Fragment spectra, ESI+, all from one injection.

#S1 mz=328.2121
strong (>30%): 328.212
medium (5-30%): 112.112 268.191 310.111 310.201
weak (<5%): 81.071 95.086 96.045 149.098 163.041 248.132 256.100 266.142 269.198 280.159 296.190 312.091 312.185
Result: Tentative composition C17H30NO5+. Retention 191 s.
Peak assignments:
328.212: C17H30NO5+ precursor
310.201: C17H28NO4+
268.191: C15H26NO3+
112.112: C7H14N+
96.045: C5H6NO+
95.086: C7H11+
81.071: C6H9+

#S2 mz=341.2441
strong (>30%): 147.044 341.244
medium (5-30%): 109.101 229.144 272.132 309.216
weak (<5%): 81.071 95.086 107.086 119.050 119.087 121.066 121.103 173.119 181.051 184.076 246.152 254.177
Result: Fragments with one fitting formula: 121.066 C8H9O+, 119.087 C9H11+, 109.101 C8H13+, 107.086 C8H11+, 95.086 C7H11+, 81.071 C6H9+. No confident formula. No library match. Retention 194 s.

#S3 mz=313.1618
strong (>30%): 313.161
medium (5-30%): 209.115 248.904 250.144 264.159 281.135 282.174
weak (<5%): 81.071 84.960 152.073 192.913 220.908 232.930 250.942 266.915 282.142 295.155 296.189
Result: Ion C14H26NaO6+, likely [M+Na]+ of C14H26O6; structure open. Retention 194 s.

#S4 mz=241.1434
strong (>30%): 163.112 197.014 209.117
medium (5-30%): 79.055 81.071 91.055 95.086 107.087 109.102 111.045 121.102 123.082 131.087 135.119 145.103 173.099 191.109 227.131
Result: Tentative composition C13H21O4+. May be an in-source fragment. Retention 194 s.

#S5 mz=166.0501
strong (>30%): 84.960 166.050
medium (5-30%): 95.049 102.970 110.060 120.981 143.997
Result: Likely calcium adduct ion: CaC2H12N3O3+. Retention 194 s.

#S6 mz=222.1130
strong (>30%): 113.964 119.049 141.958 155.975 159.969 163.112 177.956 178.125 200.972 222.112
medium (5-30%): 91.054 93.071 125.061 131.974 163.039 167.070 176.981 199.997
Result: Composition C12H16NO3+; not identified further. This scan alone may not settle the call. Some main peaks are unassigned, so the spectrum may be mixed. Retention 195 s.

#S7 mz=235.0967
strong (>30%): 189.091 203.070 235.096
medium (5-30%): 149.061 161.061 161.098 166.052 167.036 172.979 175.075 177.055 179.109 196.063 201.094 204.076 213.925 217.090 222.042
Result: Ion C13H15O4+, likely [M+H]+ of C13H14O4; structure open. Retention 195 s.
Peak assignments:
235.096: C13H15O4+ precursor
203.070: C12H11O3+
189.091: C12H13O2+
177.055: C10H9O3+
175.075: C11H11O2+
161.061: C10H9O2+

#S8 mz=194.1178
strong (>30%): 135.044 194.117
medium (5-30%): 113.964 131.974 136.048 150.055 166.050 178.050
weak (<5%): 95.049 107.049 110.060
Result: Ion C11H16NO2+, likely [M+H]+ of C11H15NO2; structure open. Retention 196 s.
Peak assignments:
194.117: C11H16NO2+ precursor
150.055: C8H8NO2+
135.044: C8H7O2+
110.060: C6H8NO+
107.049: C7H7O+
95.049: C6H7O+

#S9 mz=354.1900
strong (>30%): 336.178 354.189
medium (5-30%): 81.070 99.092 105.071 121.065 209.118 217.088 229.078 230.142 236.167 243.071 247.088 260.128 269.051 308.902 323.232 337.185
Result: Tentative composition C16H29NNaO6+. The call may need more than this one scan. Retention 196 s.
Peak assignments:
354.189: C16H29NNaO6+ precursor
336.178: C16H27NNaO5+
209.118: C12H17O3+
121.065: C8H9O+
105.071: C8H9+
81.070: C6H9+

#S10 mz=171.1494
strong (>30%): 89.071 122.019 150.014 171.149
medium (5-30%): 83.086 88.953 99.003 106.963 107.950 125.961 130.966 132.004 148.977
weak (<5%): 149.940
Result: Tentative composition C9H19N2O+. The call may need more than this one scan. Some main peaks are unassigned, so the spectrum may be mixed. Retention 196 s.

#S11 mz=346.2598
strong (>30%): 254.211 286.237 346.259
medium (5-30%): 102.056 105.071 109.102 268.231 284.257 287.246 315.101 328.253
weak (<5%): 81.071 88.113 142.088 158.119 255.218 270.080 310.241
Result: Tentative composition C18H36NO5+. Retention 197 s.
Peak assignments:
346.259: C18H36NO5+ precursor
286.237: C16H32NO3+
284.257: C17H34NO2+
254.211: C15H28NO2+
105.071: C8H9+
102.056: C4H8NO2+
88.113: C5H14N+
81.071: C6H9+

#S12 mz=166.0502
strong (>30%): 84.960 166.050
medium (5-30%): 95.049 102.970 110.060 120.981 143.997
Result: Likely calcium adduct ion: CaC2H12N3O3+. Retention 201 s.

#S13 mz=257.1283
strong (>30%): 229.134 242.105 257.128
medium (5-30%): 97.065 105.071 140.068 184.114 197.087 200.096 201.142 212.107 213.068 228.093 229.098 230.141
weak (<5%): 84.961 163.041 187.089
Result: Composition C15H17N2O2+; not identified further. This scan alone may not settle the call. Retention 201 s.
Peak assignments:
257.128: C15H17N2O2+ precursor
242.105: C14H14N2O2+•
229.134: C14H17N2O+
229.098: C13H13N2O2+
212.107: C14H14NO+
97.065: C6H9O+

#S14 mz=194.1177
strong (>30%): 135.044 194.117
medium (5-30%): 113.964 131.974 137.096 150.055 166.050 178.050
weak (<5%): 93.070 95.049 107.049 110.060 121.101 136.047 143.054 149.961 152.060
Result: Ion C11H16NO2+, likely [M+H]+ of C11H15NO2; structure open. Retention 203 s.
Peak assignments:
194.117: C11H16NO2+ precursor
150.055: C8H8NO2+
137.096: C9H13O+
135.044: C8H7O2+
121.101: C9H13+
110.060: C6H8NO+
107.049: C7H7O+
95.049: C6H7O+
93.070: C7H9+

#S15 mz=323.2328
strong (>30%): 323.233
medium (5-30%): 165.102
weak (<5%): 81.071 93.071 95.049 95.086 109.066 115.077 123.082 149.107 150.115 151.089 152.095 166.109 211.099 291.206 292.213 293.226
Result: Tentative composition C18H31N2O3+. Retention 207 s.
Peak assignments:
323.233: C18H31N2O3+ precursor
292.213: C17H28N2O2+•
291.206: C17H27N2O2+
166.109: C9H14N2O+•
165.102: C9H13N2O+
152.095: C8H12N2O+•
149.107: C9H13N2+
95.086: C7H11+
95.049: C6H7O+
93.071: C7H9+
81.071: C6H9+

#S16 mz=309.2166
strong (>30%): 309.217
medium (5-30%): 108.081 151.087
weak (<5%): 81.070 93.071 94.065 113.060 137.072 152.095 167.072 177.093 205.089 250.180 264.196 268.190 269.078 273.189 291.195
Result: Mass differences fit CH3NO to 264.196. Fragments with one fitting formula: 113.060 C6H9O2+, 108.081 C7H10N+, 94.065 C6H8N+, 93.071 C7H9+, 81.070 C6H9+. Ranked ion formulas (unconfirmed): C17H29N2O3+ (64% of fragment height). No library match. Retention 207 s.

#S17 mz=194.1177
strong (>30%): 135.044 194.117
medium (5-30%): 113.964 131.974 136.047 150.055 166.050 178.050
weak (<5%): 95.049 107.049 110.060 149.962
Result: Ion C11H16NO2+, likely [M+H]+ of C11H15NO2; structure open. Retention 209 s.
Peak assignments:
194.117: C11H16NO2+ precursor
150.055: C8H8NO2+
135.044: C8H7O2+
110.060: C6H8NO+
107.049: C7H7O+
95.049: C6H7O+

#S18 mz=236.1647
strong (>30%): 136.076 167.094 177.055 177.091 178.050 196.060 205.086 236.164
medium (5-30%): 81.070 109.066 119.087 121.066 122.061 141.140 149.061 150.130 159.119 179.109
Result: Composition C14H22NO2+; not identified further. Retention 209 s.

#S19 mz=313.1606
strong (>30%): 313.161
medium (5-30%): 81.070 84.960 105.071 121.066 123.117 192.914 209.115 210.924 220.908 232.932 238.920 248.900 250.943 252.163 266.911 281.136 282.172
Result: Tentative composition C14H26NaO6+. This scan alone may not settle the call. Retention 211 s.

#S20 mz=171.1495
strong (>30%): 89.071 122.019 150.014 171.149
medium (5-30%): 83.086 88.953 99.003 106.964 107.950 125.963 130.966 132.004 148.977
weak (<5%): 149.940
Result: Tentative composition C9H19N2O+. The call may need more than this one scan. Some main peaks are unassigned, so the spectrum may be mixed. Retention 212 s.

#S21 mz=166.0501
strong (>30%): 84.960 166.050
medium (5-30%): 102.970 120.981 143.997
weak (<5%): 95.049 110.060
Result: Likely calcium adduct ion: CaC2H12N3O3+. Retention 213 s.

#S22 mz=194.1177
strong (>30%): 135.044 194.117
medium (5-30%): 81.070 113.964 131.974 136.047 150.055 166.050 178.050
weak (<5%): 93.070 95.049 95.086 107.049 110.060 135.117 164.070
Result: Ion C11H16NO2+, likely [M+H]+ of C11H15NO2; structure open. Retention 215 s.
Peak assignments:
194.117: C11H16NO2+ precursor
164.070: C9H10NO2+
150.055: C8H8NO2+
135.117: C10H15+
135.044: C8H7O2+
110.060: C6H8NO+
107.049: C7H7O+
95.086: C7H11+
95.049: C6H7O+
93.070: C7H9+
81.070: C6H9+

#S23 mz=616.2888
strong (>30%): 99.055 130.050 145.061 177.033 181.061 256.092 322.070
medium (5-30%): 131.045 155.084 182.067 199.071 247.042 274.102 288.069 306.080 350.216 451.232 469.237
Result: Fragments with one fitting formula: 145.061 C5H9N2O3+, 130.050 C5H8NO3+, 99.055 C4H7N2O+. No confident formula. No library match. Retention 216 s.

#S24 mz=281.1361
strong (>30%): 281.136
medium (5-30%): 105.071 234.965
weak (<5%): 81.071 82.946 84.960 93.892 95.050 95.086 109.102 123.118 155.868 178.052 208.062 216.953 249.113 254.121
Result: Composition C13H22NaO5+; not identified further. This scan alone may not settle the call. Retention 218 s.

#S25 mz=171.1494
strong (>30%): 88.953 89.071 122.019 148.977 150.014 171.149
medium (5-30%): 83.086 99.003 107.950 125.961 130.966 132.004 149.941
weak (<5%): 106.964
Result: Tentative composition C9H19N2O+. The call may need more than this one scan. Some main peaks are unassigned, so the spectrum may be mixed. Retention 218 s.

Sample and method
Sample origin: Zea mays with Bacillus subtilis
Acquired on: Q-Exactive
Study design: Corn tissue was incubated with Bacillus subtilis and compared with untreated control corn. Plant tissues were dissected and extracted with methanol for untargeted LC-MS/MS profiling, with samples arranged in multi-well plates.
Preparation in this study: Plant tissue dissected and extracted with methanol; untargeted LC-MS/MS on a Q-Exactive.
Extract: methanol
Material: corn plant tissue
Treatment: Bacillus subtilis inoculation
Project: Corn-Bacillus Interaction V
